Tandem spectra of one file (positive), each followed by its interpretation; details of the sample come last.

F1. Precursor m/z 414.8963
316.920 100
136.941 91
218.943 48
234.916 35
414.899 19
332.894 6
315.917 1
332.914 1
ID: Likely inorganic or metal-containing ion. It comes off at 0.5 min.

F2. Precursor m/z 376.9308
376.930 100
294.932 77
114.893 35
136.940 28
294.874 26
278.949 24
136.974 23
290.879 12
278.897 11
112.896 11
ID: Likely inorganic or metal-containing ion. It comes off at 0.5 min.

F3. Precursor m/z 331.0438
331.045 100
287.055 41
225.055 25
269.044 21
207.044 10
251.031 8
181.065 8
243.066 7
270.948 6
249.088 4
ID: Reads as calcium adduct ion (CaC10H15N2O8+). A better scan would help confirm this. It comes off at 0.5 min.

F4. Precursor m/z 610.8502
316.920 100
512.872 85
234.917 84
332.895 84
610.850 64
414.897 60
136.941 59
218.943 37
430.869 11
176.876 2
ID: Likely inorganic or metal-containing ion. It comes off at 0.4 min.

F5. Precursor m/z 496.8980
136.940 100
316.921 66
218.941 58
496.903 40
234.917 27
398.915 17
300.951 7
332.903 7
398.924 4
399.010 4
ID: Likely inorganic or metal-containing ion. It comes off at 0.5 min.

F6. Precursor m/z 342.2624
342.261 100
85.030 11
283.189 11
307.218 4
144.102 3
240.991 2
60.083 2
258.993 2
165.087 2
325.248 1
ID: The ion is C19H36NO4+. It comes off at 0.6 min.

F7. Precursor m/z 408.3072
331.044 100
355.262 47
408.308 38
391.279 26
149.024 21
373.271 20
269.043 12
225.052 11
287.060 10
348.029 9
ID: Best ion formula, uncertain: C24H42NO4+. A better scan would help confirm this. It comes off at 0.6 min.

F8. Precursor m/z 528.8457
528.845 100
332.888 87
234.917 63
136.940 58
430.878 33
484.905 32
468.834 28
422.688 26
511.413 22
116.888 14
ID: Likely inorganic or metal-containing ion. It comes off at 0.5 min.

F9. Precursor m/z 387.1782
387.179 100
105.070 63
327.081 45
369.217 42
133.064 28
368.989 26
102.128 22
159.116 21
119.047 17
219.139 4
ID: Best ion formula, uncertain: C22H27O6+. It comes off at 0.6 min.

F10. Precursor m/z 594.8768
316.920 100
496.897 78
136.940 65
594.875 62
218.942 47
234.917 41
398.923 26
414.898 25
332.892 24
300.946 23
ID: Likely inorganic or metal-containing ion. It comes off at 0.4 min.

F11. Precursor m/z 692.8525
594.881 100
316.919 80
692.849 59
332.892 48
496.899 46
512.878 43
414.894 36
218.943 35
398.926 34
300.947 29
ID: Likely inorganic or metal-containing ion. It comes off at 0.4 min.

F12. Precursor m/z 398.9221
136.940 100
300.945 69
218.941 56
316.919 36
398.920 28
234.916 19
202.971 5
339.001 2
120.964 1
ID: Likely inorganic or metal-containing ion. It comes off at 0.5 min.

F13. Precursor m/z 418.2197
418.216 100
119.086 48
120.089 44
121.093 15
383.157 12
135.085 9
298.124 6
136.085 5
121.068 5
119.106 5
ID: Fragments with one fitting formula: 119.106 C6H15O2+, 119.086 C9H11+. No confident formula. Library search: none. It comes off at 0.6 min.

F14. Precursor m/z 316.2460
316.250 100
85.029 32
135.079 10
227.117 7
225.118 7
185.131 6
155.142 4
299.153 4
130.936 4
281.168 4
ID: Best ion formula, uncertain: C17H34NO4+. Likely class: Fatty Acyls. It comes off at 0.6 min.
Annotated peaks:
  85.029 C4H5O2+
  155.142 C10H19O+
  185.131 C14H17+
  316.250 precursor

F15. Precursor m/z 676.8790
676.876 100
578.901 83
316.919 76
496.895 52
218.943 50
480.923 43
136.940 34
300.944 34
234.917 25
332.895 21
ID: Likely inorganic or metal-containing ion. It comes off at 0.4 min.

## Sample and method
Sample origin: Homo sapiens
Time: visit 4
Material: plasma
Clinical group: metabolic syndrome
Title: Metabolomics Workbench ST000663 - GNPS - Metabolic Syndrome Plasma Lipidomics
